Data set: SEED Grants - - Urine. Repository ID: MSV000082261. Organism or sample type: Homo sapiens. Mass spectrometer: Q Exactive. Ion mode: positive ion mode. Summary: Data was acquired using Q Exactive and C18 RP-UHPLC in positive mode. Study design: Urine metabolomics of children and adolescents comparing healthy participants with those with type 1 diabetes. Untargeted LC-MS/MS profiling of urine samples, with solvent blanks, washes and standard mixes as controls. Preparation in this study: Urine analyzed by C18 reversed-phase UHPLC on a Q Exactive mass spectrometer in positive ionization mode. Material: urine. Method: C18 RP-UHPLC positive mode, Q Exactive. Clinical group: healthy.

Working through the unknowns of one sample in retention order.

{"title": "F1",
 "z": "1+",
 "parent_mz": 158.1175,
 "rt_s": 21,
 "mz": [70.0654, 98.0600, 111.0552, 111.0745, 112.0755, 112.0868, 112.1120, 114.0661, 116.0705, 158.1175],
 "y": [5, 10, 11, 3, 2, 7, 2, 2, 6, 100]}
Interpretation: Ion C8H16NO2+, likely [M+H]+ of C8H15NO2; structure open.
Peaks: m/z 158.1175 C8H16NO2+ precursor; m/z 116.0705 C5H10NO2+; m/z 112.1120 C7H14N+; m/z 112.0755 C6H10NO+; m/z 98.0600 C5H8NO+; m/z 70.0654 C4H8N+

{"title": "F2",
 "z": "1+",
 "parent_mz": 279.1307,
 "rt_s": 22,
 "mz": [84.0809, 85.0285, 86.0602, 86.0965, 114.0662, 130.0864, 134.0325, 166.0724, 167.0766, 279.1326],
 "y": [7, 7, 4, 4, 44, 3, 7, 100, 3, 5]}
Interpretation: By mass alone: 166.0724 C6H8N5O+, 114.0662 C4H8N3O+, 85.0285 C4H5O2+, 84.0809 C5H10N+. No formula scored well. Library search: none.

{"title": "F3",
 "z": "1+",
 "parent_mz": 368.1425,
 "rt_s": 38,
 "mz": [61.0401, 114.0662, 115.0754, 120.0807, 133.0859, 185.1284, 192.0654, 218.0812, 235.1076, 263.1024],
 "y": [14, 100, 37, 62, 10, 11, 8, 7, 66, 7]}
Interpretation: By mass alone: 133.0859 C6H13O3+, 120.0807 C8H10N+, 115.0754 C6H11O2+, 114.0662 C4H8N3O+. Possible markers: 120.0807 (phenylalanine immonium). Formula candidates: C14H23N3NaO7+ (score 0.19, explains 97%). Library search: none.

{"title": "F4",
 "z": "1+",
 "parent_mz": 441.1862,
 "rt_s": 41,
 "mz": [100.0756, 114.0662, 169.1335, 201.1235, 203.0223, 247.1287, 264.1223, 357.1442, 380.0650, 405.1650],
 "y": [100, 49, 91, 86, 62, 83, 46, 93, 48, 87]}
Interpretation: Ion C20H29N2O9+, likely [M+H]+ of C20H28N2O9; structure open. This scan alone may not settle the call.
Structure candidates for C20H28N2O9 [M+H]+, most likely first: O=C(CNC(Cc1ccccc1)C(=O)N1CC(O)CC1C(=O)O)C(O)C(O)C(O)CO (in silico) (0.17); not listed (0.83)
Peaks: m/z 405.1650 C20H25N2O7+; m/z 357.1442 C19H21N2O5+; m/z 264.1223 C14H18NO4+; m/z 247.1287 C10H19N2O5+; m/z 201.1235 C9H17N2O3+; m/z 169.1335 C9H17N2O+; m/z 100.0756 C5H10NO+

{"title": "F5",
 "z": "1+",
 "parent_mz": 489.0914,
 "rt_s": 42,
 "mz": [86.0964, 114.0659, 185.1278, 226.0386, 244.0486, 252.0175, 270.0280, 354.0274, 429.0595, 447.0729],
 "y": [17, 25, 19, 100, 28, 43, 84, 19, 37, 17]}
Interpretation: By mass alone: 114.0659 C4H8N3O+, 86.0964 C5H12N+. Possible markers: 86.0964 (leucine or isoleucine immonium). No formula scored well. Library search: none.

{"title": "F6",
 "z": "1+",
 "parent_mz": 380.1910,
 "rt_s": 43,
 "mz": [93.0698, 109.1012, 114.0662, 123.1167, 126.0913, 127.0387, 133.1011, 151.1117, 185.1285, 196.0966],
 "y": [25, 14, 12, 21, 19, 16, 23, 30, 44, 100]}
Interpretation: By mass alone: 151.1117 C10H15O+, 133.1011 C10H13+, 127.0387 C6H7O3+, 126.0913 C7H12NO+, 123.1167 C9H15+, 114.0662 C4H8N3O+, 109.1012 C8H13+, 93.0698 C7H9+. No formula scored well. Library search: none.

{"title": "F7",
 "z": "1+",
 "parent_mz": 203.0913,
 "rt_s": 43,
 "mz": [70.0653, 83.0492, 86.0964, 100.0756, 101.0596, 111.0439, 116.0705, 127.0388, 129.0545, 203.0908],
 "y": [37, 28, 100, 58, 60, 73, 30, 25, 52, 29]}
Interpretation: By mass alone: 129.0545 C6H9O3+, 127.0388 C6H7O3+, 111.0439 C6H7O2+, 101.0596 C5H9O2+, 100.0756 C5H10NO+, 83.0492 C5H7O+, 70.0653 C4H8N+. Possible markers: 70.0653 (proline immonium). No formula scored well. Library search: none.

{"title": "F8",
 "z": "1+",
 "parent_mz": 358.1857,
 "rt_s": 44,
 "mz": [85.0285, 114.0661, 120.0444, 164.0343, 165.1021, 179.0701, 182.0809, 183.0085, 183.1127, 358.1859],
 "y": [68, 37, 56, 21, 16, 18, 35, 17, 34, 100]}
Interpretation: By mass alone: 165.1021 C9H13N2O+, 114.0661 C4H8N3O+, 85.0285 C4H5O2+. No formula scored well. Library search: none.

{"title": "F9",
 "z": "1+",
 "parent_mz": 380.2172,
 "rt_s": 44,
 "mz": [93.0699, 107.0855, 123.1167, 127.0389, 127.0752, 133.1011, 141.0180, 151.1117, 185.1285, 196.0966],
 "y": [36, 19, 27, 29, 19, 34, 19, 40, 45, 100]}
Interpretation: Formula candidates: C19H30N3O5+ (score 0.69, explains 97%). Top candidate: [M+H]+ of C19H29N3O5. Assuming C19H30N3O5+: main product ions: 196.0966 C10H14NO3+, 185.1285 C9H17N2O2+, 151.1117 C10H15O+, 141.0180 C6H5O4+, 133.1011 C10H13+, 127.0752 C7H11O2+, 127.0389 C6H7O3+, 123.1167 C9H15+, 107.0855 C8H11+, 93.0699 C7H9+. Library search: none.

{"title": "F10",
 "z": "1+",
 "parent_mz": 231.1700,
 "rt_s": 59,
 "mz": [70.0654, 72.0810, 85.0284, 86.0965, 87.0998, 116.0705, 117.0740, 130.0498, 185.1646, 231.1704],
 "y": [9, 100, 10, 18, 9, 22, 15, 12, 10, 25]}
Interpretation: Ion C11H23N2O3+, likely [M+H]+ of C11H22N2O3; structure open. This scan alone may not settle the call.
Structure candidates for C11H22N2O3 [M+H]+, most likely first: ValylIsoleucine, CCC(C)C(NC(=O)C(N)C(C)C)C(=O)O (0.06); Valylleucine, CC(C)CC(NC(=O)C(N)C(C)C)C(=O)O (0.04); not listed (0.90)
Peaks: m/z 231.1704 C11H23N2O3+ precursor; m/z 185.1646 C10H21N2O+; m/z 130.0498 C5H8NO3+; m/z 116.0705 C5H10NO2+; m/z 86.0965 C5H12N+; m/z 85.0284 C4H5O2+; m/z 72.0810 C4H10N+; m/z 70.0654 C4H8N+

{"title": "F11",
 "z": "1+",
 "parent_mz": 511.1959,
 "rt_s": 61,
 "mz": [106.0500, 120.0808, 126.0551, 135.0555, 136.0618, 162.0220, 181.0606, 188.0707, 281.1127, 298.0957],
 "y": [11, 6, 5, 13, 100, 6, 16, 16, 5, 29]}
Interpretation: By mass alone: 136.0618 C5H6N5+, 120.0808 C8H10N+, 106.0500 C3H8NO3+. Possible markers: 136.0618 (protonated adenine). Formula candidates: C21H31N6O7S+ (score 0.11, explains 100%). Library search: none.

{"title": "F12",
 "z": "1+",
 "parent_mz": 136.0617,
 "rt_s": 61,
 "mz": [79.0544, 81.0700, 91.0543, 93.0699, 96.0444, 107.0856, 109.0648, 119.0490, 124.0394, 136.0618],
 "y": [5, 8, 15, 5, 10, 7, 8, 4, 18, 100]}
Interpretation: Ion formula probably C5H6N5+.

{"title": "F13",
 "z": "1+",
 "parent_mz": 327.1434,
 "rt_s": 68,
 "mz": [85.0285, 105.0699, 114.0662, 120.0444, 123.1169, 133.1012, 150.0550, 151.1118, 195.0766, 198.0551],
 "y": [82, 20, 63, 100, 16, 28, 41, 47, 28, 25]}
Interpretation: Ion formula probably C16H23O7+.
Peaks: m/z 151.1118 C10H15O+; m/z 133.1012 C10H13+; m/z 123.1169 C9H15+; m/z 105.0699 C8H9+; m/z 85.0285 C4H5O2+

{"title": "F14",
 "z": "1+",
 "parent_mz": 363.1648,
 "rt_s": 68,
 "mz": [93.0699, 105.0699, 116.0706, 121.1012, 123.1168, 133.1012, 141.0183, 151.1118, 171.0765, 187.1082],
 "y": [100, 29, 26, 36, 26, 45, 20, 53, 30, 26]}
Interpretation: Ion C16H27O9+, likely [M+H]+ of C16H26O9; structure open.
Peaks: m/z 151.1118 C10H15O+; m/z 141.0183 C6H5O4+; m/z 133.1012 C10H13+; m/z 123.1168 C9H15+; m/z 121.1012 C9H13+; m/z 105.0699 C8H9+; m/z 93.0699 C7H9+

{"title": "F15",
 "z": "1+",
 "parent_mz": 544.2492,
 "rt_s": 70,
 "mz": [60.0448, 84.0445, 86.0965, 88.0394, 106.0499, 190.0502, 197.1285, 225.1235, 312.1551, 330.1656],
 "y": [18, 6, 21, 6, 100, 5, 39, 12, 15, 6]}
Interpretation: Formula candidates: C24H38N3O11+ (score 0.73, explains 92%). Top candidate: [M+H]+ of C24H37N3O11. Assuming C24H38N3O11+: peaks explained: 330.1656 C14H24N3O6+, 312.1551 C14H22N3O5+, 225.1235 C11H17N2O3+, 197.1285 C10H17N2O2+, 190.0502 C10H8NO3+, 106.0499 C3H8NO3+, 88.0394 C3H6NO2+, 86.0965 C5H12N+, 84.0445 C4H6NO+, 60.0448 C2H6NO+. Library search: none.

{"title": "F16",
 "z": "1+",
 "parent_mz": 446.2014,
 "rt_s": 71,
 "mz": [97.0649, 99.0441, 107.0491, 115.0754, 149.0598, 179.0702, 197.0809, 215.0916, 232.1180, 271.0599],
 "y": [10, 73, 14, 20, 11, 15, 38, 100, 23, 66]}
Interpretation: Ion formula probably C20H32NO10+.
Peaks: m/z 232.1180 C10H18NO5+; m/z 215.0916 C10H15O5+; m/z 197.0809 C10H13O4+; m/z 179.0702 C10H11O3+; m/z 149.0598 C9H9O2+; m/z 115.0754 C6H11O2+; m/z 107.0491 C7H7O+; m/z 99.0441 C5H7O2+; m/z 97.0649 C6H9O+

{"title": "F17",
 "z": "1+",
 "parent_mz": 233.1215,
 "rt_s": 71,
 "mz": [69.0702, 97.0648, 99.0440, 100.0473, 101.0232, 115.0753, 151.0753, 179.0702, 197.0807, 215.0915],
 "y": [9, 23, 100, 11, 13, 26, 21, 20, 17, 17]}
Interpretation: Ion C10H18NO5+, likely [M+NH4]+ of C10H14O5; structure open. The selected precursor is its M+1 isotope peak.

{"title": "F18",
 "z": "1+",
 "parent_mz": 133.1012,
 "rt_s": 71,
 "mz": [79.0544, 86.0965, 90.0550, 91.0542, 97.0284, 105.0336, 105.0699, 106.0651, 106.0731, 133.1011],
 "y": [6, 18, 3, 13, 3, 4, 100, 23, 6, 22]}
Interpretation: Neutral losses: C2H4 to 105.0699, C3H6 to 91.0542. By mass alone: 105.0699 C8H9+, 91.0542 C7H7+, 79.0544 C6H7+. No formula scored well. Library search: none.

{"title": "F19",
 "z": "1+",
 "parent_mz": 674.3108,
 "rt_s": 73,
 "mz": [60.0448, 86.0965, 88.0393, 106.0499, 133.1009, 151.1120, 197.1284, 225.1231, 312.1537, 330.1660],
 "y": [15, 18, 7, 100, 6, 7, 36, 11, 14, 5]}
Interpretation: By mass alone: 151.1120 C10H15O+, 133.1009 C10H13+, 106.0499 C3H8NO3+, 88.0393 C3H6NO2+, 86.0965 C5H12N+, 60.0448 C2H6NO+. Possible markers: 86.0965 (leucine or isoleucine immonium). No formula scored well. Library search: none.

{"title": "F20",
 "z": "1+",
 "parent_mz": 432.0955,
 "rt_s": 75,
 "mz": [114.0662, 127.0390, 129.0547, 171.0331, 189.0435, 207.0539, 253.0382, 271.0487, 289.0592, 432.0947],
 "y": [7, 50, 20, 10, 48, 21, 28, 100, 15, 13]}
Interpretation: By mass alone: 129.0547 C6H9O3+, 127.0390 C6H7O3+, 114.0662 C4H8N3O+. No formula scored well. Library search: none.

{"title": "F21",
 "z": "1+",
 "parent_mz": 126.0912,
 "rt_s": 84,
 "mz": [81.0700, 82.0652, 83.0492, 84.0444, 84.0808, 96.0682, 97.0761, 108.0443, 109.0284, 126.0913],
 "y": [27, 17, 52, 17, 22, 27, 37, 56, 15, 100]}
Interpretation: The ion is C7H12NO+.
Peaks: m/z 126.0913 C7H12NO+ precursor; m/z 84.0808 C5H10N+; m/z 84.0444 C4H6NO+; m/z 83.0492 C5H7O+; m/z 82.0652 C5H8N+; m/z 81.0700 C6H9+

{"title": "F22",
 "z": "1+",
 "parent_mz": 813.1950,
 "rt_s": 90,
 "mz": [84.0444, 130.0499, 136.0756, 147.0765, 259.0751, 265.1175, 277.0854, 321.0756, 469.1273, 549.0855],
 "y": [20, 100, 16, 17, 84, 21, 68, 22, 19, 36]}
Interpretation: By mass alone: 147.0765 C5H11N2O3+, 136.0756 C8H10NO+, 130.0499 C5H8NO3+, 84.0444 C4H6NO+. Possible markers: 136.0756 (tyrosine immonium), 84.0444 (glutamate or glutamine fragment). No formula scored well. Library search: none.

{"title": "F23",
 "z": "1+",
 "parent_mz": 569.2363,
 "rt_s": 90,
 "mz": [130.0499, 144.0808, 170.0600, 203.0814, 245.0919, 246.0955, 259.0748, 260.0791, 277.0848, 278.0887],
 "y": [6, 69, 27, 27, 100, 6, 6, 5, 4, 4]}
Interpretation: By mass alone: 144.0808 C10H10N+, 130.0499 C5H8NO3+. No formula scored well. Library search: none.

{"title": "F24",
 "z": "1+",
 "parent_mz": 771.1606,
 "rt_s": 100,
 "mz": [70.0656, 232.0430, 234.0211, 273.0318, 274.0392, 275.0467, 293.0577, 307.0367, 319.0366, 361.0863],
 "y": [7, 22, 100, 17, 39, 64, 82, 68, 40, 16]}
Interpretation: By mass alone: 70.0656 C4H8N+. No formula scored well. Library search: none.

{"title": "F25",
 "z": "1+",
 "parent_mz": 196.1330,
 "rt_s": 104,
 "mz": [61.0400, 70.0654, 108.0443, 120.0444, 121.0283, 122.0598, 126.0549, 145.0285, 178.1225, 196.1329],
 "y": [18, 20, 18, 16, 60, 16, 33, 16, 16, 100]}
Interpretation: The ion is C11H18NO2+.
Peaks: m/z 196.1329 C11H18NO2+ precursor; m/z 178.1225 C11H16NO+; m/z 126.0549 C6H8NO2+; m/z 122.0598 C7H8NO+; m/z 108.0443 C6H6NO+; m/z 70.0654 C4H8N+

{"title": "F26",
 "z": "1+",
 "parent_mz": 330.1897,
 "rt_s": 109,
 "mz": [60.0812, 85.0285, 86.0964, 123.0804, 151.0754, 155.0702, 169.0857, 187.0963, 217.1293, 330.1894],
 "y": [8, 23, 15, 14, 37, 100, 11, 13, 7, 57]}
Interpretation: Tentatively the lipid CAR 9:2;O2 (C16H27NO6, [M+H]+).
Peaks: m/z 330.1894 C16H28NO6+ precursor; m/z 187.0963 C9H15O4+; m/z 169.0857 C9H13O3+; m/z 155.0702 C8H11O3+; m/z 151.0754 C9H11O2+; m/z 123.0804 C8H11O+; m/z 86.0964 C5H12N+; m/z 85.0285 C4H5O2+; m/z 60.0812 C3H10N+

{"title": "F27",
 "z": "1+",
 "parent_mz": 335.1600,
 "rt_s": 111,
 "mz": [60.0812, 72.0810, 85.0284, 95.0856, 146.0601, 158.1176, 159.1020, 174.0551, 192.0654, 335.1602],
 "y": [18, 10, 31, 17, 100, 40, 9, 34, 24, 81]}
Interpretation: Ion formula probably C17H23N2O5+.
Peaks: m/z 335.1602 C17H23N2O5+ precursor; m/z 192.0654 C10H10NO3+; m/z 174.0551 C10H8NO2+; m/z 159.1020 C8H15O3+; m/z 158.1176 C8H16NO2+; m/z 146.0601 C9H8NO+; m/z 95.0856 C7H11+; m/z 85.0284 C4H5O2+; m/z 72.0810 C4H10N+; m/z 60.0812 C3H10N+

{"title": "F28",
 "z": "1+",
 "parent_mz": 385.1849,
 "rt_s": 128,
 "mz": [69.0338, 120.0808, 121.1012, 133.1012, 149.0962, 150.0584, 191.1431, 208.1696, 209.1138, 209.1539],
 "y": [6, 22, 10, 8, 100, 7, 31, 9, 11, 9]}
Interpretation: By mass alone: 149.0962 C10H13O+, 133.1012 C10H13+, 121.1012 C9H13+, 120.0808 C8H10N+, 69.0338 C4H5O+. Possible markers: 120.0808 (phenylalanine immonium). No formula scored well. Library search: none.

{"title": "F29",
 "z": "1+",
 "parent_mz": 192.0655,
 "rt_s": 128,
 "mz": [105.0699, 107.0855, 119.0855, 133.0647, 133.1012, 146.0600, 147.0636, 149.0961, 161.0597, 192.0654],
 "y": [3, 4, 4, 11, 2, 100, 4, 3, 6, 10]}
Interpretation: Ion C10H10NO3+, likely [M+H]+ of C10H9NO3; structure open.
Peaks: m/z 192.0654 C10H10NO3+ precursor; m/z 146.0600 C9H8NO+; m/z 133.0647 C9H9O+

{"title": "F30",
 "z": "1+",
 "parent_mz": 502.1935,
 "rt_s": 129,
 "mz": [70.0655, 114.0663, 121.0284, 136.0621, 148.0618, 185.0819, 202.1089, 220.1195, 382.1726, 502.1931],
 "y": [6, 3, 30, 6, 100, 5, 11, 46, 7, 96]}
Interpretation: Ion formula probably C23H28N5O8+.
Peaks: m/z 502.1931 C23H28N5O8+ precursor; m/z 382.1726 C16H24N5O6+; m/z 220.1195 C10H14N5O+; m/z 202.1089 C10H12N5+; m/z 185.0819 C10H9N4+; m/z 148.0618 C6H6N5+; m/z 136.0621 C5H6N5+; m/z 121.0284 C7H5O2+; m/z 70.0655 C4H8N+
